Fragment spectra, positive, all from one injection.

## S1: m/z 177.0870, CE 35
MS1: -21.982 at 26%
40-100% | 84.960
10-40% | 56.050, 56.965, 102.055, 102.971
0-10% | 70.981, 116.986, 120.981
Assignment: The ion is C6H13N2O4+. Much of the strong signal is not assigned to this ion. tR 13.1 min.

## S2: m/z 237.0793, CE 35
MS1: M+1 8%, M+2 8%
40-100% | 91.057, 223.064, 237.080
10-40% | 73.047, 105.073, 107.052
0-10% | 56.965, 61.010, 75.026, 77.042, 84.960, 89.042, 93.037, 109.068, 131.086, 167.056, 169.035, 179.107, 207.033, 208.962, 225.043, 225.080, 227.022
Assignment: Likely siloxane background ion. tR 14.0 min.

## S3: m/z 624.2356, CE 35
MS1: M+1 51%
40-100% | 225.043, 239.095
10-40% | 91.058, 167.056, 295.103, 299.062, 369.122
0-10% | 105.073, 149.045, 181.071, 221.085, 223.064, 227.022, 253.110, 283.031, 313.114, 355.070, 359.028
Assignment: Likely siloxane background ion. tR 14.0 min.

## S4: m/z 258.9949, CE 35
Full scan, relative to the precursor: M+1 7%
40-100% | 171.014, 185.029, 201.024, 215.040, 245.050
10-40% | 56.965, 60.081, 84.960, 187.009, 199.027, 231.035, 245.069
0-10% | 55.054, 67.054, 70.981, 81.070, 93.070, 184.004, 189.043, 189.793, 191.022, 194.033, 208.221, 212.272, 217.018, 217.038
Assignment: By mass alone: 55.054 C4H7+. No formula scored well. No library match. tR 12.9 min.

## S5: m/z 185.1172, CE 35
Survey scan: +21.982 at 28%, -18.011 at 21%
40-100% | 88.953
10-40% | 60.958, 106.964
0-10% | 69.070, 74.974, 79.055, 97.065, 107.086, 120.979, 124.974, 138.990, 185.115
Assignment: Best ion formula, uncertain: C10H17O3+. The call may need more than this one scan. Much of the strong signal is not assigned to this ion. tR 13.4 min.

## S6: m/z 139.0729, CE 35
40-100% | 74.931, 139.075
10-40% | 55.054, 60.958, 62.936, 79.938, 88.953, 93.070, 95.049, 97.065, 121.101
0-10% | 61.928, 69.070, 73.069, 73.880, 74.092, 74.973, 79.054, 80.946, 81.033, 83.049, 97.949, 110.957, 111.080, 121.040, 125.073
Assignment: By mass alone: 97.065 C6H9O+, 95.049 C6H7O+, 83.049 C5H7O+, 81.033 C5H5O+, 69.070 C5H9+, 55.054 C4H7+. No formula scored well. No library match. The spectrum may be mixed. tR 13.0 min.

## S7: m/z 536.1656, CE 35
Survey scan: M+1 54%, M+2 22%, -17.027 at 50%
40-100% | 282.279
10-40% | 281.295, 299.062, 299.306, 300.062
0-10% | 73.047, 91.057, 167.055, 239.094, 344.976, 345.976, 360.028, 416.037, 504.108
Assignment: Likely siloxane background ion. tR 12.6 min.

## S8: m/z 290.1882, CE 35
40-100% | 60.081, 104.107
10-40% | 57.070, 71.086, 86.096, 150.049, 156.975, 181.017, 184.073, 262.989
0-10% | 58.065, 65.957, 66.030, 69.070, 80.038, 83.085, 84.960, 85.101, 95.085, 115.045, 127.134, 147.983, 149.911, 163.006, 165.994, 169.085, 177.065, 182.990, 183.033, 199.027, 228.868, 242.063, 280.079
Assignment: By mass alone: 104.107 C5H14NO+, 95.085 C7H11+, 86.096 C5H12N+, 85.101 C6H13+, 83.085 C6H11+, 71.086 C5H11+, 69.070 C5H9+, 60.081 C3H10N+, 58.065 C3H8N+, 57.070 C4H9+. Often a marker: 104.107 (choline); isomers are possible. Candidate ion formulas, none certain: C14H29NO3P+, score 0.30. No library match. The spectrum may be mixed. tR 12.5 min.

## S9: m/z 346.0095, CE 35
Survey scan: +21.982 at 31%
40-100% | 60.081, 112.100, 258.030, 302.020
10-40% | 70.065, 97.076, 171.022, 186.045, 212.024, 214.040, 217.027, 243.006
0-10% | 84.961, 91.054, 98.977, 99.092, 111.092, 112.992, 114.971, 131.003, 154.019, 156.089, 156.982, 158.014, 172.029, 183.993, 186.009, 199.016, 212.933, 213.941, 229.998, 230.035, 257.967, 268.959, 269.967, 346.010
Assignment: Likely iron adduct ion: FeC10H14N2O8+. tR 13.1 min.

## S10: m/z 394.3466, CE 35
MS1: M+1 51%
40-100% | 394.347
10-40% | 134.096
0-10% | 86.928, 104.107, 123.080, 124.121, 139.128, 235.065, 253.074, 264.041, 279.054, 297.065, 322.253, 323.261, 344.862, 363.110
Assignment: [M+H]+ of C28H43N, probably DODPA, CC(C)(C)CC(C)(C)c1ccc(Nc2ccc(C(C)(C)CC(C)(C)C)cc2)cc1. A better scan would help confirm this. tR 12.7 min.
Fragment ions: 134.096 = C9H12N+; 322.253 = C23H32N+ (C5H12 lost); 394.347 = C28H44N+ (precursor)
Ranked candidates for C28H43N [M+H]+: DODPA, CC(C)(C)CC(C)(C)c1ccc(Nc2ccc(C(C)(C)CC(C)(C)C)cc2)cc1: 0.74; none of these: 0.26

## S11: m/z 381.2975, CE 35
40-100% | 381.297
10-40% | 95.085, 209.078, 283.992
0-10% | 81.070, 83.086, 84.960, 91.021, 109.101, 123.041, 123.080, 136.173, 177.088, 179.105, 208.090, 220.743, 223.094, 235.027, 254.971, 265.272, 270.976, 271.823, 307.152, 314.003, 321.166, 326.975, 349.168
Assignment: By mass alone: 123.080 C8H11O+, 109.101 C8H13+, 95.085 C7H11+, 83.086 C6H11+, 81.070 C6H9+. No formula scored well. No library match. tR 13.4 min.

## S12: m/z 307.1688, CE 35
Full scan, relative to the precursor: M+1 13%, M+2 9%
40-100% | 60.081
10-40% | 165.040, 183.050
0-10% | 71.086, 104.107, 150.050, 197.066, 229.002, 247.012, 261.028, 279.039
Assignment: By mass alone: 104.107 C5H14NO+, 60.081 C3H10N+. Candidate ion formulas, none certain: C13H27N2O4S+, score 0.25. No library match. tR 12.5 min.

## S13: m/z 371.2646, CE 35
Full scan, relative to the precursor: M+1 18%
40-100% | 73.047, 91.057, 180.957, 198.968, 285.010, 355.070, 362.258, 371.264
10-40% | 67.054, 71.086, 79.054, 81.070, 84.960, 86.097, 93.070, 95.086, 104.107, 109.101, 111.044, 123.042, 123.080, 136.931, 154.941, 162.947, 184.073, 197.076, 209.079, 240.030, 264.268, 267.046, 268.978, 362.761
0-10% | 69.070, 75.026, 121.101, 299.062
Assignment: By mass alone: 123.080 C8H11O+, 121.101 C9H13+, 111.044 C6H7O2+, 109.101 C8H13+, 104.107 C5H14NO+, 95.086 C7H11+, 93.070 C7H9+, 86.097 C5H12N+, 81.070 C6H9+, 79.054 C6H7+, 71.086 C5H11+, 69.070 C5H9+, 67.054 C5H7+. Often a marker: 104.107 (choline); isomers are possible. No formula scored well. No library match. tR 13.3 min.

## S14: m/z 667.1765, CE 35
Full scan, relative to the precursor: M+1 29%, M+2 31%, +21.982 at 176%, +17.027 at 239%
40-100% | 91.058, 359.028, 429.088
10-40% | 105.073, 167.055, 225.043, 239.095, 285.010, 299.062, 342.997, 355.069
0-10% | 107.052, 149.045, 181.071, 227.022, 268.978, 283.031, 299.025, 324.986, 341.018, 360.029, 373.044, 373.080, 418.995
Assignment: Likely siloxane background ion. tR 14.0 min.

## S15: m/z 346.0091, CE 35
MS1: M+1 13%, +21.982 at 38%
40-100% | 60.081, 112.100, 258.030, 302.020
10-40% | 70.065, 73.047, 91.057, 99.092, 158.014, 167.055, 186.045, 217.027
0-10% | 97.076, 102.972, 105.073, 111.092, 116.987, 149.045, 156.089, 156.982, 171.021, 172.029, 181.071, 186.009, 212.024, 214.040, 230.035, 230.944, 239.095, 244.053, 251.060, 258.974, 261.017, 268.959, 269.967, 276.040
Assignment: Likely iron adduct ion: FeC10H14N2O8+. tR 14.0 min.

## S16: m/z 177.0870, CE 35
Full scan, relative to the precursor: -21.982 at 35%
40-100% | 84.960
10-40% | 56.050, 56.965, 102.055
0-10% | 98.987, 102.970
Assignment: The ion is C6H13N2O4+. Much of the strong signal is not assigned to this ion. tR 13.5 min.

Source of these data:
Acquired on: Thermo Orbitrap ID-X tribrid
Study design: Plasma metabolomics of adult COVID-19 patients to find metabolite changes linked to disease severity (non-severe outpatients versus severe hospitalized patients).
Sample metadata: run type: pooled QC; chromatography: Reversed phase; Thermo Accucore C18 (100 2.1mm, 2.6um); material: Blood (plasma)
Project: Metabolomics of COVID patients
